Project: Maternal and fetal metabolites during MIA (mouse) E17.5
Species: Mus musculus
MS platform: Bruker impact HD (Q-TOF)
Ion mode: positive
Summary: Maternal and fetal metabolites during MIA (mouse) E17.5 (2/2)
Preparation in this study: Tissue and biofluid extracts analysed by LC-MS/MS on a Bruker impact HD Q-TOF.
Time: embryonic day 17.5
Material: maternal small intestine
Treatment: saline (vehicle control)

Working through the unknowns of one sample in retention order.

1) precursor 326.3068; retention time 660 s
81.0688 | 46 / 85.0973 | 67 / 95.0843 | 45 / 99.1140 | 42
103.0756 | 53 "C5H11O2+" / 109.1007 | 31 / 187.1676 | 36 / 201.1865 | 40
228.0450 | 43 / 233.9052 | 74 / 238.8753 | 51 / 261.8873 | 45
263.8816 | 37 / 265.2589 | 34 / 267.2680 | 418 "C18H35O+" / 268.2758 | 154
269.2745 | 31 / 279.9068 | 40 / 285.1968 | 33 / 285.2777 | 1000 "C18H37O2+"
286.2839 | 187 / 303.2878 | 234 / 326.3092 | 64
Assignment: Ion formula probably C20H40NO2+. A better scan would help confirm this.

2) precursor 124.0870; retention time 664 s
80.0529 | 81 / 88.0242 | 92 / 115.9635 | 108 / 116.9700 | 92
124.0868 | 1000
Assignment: Ion formula probably C6H10N3+.

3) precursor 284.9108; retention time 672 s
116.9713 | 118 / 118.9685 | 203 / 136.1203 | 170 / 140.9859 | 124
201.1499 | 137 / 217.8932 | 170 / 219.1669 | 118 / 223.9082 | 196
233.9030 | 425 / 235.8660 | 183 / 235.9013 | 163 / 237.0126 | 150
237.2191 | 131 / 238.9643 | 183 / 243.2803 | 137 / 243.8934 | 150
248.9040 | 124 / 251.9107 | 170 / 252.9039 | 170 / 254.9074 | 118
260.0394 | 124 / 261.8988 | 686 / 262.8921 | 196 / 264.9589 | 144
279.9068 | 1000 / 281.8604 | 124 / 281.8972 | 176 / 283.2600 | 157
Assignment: Reads as inorganic or metal-containing ion.

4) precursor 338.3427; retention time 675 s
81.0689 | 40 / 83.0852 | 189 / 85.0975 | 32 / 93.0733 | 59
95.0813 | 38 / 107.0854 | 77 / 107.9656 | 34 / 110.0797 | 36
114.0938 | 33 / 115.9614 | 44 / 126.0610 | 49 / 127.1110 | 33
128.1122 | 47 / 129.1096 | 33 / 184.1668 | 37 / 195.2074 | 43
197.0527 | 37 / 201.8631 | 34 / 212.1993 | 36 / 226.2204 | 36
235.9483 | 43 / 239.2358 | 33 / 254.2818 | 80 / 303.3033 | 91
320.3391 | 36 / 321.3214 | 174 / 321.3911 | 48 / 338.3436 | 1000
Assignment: Ion formula probably C22H44NO+.

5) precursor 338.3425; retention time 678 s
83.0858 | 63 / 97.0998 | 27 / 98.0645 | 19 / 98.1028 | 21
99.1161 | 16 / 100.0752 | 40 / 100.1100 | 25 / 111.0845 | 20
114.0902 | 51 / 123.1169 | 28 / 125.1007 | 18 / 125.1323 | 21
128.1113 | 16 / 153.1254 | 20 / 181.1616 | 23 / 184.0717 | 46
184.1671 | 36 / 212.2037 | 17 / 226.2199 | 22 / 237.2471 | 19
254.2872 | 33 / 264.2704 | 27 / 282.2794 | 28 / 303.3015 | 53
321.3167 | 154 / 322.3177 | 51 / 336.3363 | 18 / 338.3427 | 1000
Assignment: Ion formula C22H44NO+; adduct and structure open.

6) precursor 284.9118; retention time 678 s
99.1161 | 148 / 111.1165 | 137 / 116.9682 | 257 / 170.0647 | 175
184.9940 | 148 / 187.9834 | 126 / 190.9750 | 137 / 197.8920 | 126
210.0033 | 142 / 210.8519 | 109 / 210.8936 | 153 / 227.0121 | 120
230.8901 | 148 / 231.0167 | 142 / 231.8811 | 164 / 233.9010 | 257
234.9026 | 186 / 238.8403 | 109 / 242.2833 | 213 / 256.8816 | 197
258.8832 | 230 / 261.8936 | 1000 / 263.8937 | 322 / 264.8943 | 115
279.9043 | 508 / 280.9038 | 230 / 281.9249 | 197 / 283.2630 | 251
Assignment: Reads as inorganic or metal-containing ion.

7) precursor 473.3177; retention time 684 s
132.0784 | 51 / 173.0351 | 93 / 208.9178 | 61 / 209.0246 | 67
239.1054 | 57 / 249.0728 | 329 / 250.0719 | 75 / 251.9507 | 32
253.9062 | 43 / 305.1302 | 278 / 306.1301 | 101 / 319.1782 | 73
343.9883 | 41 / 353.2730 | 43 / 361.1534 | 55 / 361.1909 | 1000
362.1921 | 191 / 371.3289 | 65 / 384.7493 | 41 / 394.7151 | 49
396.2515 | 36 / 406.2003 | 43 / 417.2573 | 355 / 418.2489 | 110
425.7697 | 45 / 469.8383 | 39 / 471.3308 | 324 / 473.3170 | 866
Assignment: Ion formula C29H46O3P+; adduct and structure open. A better scan would help confirm this.

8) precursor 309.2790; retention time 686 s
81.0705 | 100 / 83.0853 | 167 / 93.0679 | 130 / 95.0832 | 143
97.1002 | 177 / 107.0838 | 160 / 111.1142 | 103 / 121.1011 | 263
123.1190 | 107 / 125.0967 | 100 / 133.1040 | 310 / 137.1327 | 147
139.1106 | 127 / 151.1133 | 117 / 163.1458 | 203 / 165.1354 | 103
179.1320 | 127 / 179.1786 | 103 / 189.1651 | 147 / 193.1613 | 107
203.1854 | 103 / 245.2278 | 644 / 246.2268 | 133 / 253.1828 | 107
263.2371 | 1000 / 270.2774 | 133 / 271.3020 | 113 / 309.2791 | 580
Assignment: A weak lead: FA 18:2 ethyl ester, C20H36O2, [M+H]+.

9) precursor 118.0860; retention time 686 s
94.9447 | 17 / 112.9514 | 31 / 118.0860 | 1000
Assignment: Ion formula C5H12NO2+; adduct and structure open. A better scan would help confirm this.

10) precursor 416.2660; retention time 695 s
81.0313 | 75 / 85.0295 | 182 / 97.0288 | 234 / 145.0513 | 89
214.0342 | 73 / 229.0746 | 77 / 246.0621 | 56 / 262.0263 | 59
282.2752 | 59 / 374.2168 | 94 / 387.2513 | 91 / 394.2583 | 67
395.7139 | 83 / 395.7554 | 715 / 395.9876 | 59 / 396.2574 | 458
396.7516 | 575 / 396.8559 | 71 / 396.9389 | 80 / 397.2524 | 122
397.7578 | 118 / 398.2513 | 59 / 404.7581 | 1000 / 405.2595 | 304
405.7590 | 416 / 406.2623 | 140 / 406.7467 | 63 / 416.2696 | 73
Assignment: Small ions: 145.0513 C7H5N4+, 97.0288 C5H5O2+.

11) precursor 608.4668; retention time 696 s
104.1051 | 206 / 115.0763 | 55 "C6H11O2+" / 124.9955 | 77 / 184.0740 | 1000 "C5H15NO4P+"
185.0767 | 149 / 206.1380 | 98 "C9H20NO4+" / 209.0275 | 55 / 225.1146 | 41
258.1218 | 67 / 264.1790 | 61 / 349.2477 | 69 / 416.6903 | 41
437.0623 | 41 / 440.9314 | 47 / 442.7834 | 63 / 461.1216 | 49
465.2260 | 49 / 469.3220 | 55 / 541.7428 | 77 / 546.5991 | 43
560.3990 | 71 / 565.5331 | 49 / 568.0449 | 49 / 588.4876 | 65
590.4603 | 108 / 606.4413 | 61 / 606.8795 | 57 / 608.4676 | 994 "C32H67NO7P+ precursor"
Assignment: A weak lead: LPC 24:0, C32H66NO7P, [M+H]+.

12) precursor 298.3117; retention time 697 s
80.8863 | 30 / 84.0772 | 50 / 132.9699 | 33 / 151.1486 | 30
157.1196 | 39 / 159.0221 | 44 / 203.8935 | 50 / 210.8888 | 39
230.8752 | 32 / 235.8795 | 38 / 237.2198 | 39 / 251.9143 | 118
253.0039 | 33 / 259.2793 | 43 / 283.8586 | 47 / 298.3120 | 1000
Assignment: Ion formula probably C19H40NO+. A better scan would help confirm this.

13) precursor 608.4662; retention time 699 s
81.0306 | 82 / 81.0511 | 48 / 87.0422 | 83 / 99.0781 | 36
100.0561 | 52 / 104.1052 | 195 / 146.0950 | 36 / 157.1223 | 48 "C9H17O2+"
159.1384 | 59 "C9H19O2+" / 169.1581 | 57 "C11H21O+" / 184.0738 | 836 "C5H15NO4P+" / 185.0776 | 78
186.0813 | 37 / 199.0379 | 55 / 206.1402 | 43 / 215.1708 | 87
235.1606 | 52 / 298.2026 | 41 / 387.0440 | 52 / 425.3963 | 133
531.6459 | 48 / 565.9879 | 41 / 585.9158 | 44 / 589.6191 | 39
590.4499 | 128 / 601.9990 | 43 / 605.3917 | 64 / 608.4663 | 1000 "C32H67NO7P+ precursor"
Assignment: Likely formula C32H66NO7P ([M+H]+, ion C32H67NO7P+). Class: Glycerophospholipids.

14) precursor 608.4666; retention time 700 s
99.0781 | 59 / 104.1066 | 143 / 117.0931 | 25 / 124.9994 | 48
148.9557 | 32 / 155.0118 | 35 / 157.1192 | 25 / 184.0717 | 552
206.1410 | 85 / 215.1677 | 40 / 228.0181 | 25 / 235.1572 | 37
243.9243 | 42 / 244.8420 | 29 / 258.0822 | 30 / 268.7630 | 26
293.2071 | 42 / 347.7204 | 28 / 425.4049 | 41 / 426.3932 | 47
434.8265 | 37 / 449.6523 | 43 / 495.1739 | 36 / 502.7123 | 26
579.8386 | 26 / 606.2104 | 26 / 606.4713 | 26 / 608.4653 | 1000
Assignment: Likely formula C32H66NO7P ([M+H]+, ion C32H67NO7P+).

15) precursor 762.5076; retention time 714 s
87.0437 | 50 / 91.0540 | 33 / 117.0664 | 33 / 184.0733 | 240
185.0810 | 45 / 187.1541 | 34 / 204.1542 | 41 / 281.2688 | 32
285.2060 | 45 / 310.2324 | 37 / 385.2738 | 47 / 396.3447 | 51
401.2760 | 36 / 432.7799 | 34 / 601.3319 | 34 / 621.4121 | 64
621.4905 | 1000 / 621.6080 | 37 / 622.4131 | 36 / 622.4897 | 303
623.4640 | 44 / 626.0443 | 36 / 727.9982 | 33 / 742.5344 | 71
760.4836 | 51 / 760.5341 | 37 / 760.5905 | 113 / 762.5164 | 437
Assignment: Ion formula C43H73NO8P+; adduct and structure open.

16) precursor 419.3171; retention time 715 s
85.1001 | 286 "C6H13+" / 86.0808 | 105 / 111.1184 | 173 / 119.0618 | 86
127.1484 | 1000 "C9H19+" / 128.1502 | 68 / 140.0623 | 83 / 149.0224 | 767 "C8H5O3+"
150.0236 | 113 / 155.0080 | 49 / 164.1045 | 113 / 167.0410 | 120
184.8873 | 79 / 205.0400 | 90 / 227.0919 | 90 / 235.1089 | 147
275.1655 | 199 / 293.1769 | 169 / 295.1789 | 109 / 301.8073 | 94
358.8918 | 68 / 397.8614 | 56 / 401.8300 | 128 / 407.7778 | 124
413.8330 | 120 / 417.2603 | 86
Assignment: Likely formula C26H42O4 ([M+H]+, ion C26H43O4+). Class: Benzene and substituted derivatives. A better scan would help confirm this.
Candidates for C26H42O4 [M+H]+, with the chance of each: Diisononyl phthalate, CC(C)CCCCCCOC(=O)c1ccccc1C(=O)OCCCCCCC(C)C (10%); bis(4,5-dimethylheptyl) benzene-1,2-dicarboxylate, CCC(C)C(C)CCCOC(=O)c1ccccc1C(=O)OCCCC(C)C(C)CC (6%); Octyl decyl phthalate, CCCCCCCCCCOC(=O)c1ccccc1C(=O)OCCCCCCCC (4%); Bis(3,5,5-trimethylhexyl) phthalate, CC(CCOC(=O)c1ccccc1C(=O)OCCC(C)CC(C)(C)C)CC(C)(C)C (3%); bis(4,6-dimethylheptan-2-yl) benzene-1,2-dicarboxylate, CC(C)CC(C)CC(C)OC(=O)c1ccccc1C(=O)OC(C)CC(C)CC(C)C (3%); something else (74%)

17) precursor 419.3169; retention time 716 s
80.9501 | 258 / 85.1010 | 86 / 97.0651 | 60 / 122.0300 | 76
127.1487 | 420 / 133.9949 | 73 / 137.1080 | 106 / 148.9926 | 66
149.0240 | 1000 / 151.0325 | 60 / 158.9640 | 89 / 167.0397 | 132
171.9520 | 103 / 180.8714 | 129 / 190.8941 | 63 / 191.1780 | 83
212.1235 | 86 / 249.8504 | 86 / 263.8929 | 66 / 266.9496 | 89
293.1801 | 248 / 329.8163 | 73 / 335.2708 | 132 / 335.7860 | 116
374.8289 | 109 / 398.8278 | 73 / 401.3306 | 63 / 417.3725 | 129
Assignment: Ion formula C26H43O4+; adduct and structure open. A better scan would help confirm this.

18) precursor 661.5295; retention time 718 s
87.0433 | 247 "C4H7O2+" / 88.0891 | 87 / 95.0861 | 102 "C7H11+" / 117.9568 | 125
200.1251 | 78 / 215.1441 | 81 / 238.8820 | 78 / 264.2677 | 1000 "C18H34N+"
265.2730 | 247 / 280.2290 | 78 / 280.2745 | 108 / 282.2835 | 96
375.7455 | 78 / 421.3668 | 174 "C27H49O3+" / 459.2385 | 81 / 487.7619 | 84
502.5004 | 634 / 503.4984 | 346 / 520.4351 | 145 / 520.5095 | 817 "C34H66NO2+"
520.6411 | 128 / 521.5165 | 198 / 522.5028 | 90 / 552.3258 | 87
561.3677 | 81 / 596.8536 | 81 / 643.5154 | 224 "C36H72N2O5P+" / 661.5242 | 718 "C36H74N2O6P+ precursor"
Assignment: Likely formula C36H73N2O6P ([M+H]+, ion C36H74N2O6P+).

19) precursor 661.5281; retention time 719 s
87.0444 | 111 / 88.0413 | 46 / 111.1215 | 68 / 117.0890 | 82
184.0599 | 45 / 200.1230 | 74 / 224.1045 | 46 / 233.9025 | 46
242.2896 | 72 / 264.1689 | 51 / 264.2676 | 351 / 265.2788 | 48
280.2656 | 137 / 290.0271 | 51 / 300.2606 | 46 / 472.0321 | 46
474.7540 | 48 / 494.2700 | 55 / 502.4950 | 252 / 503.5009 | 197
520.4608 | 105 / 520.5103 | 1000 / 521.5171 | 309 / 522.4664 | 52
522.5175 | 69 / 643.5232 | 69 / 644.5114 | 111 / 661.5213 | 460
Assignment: Ion formula C36H74N2O6P+; adduct and structure open.
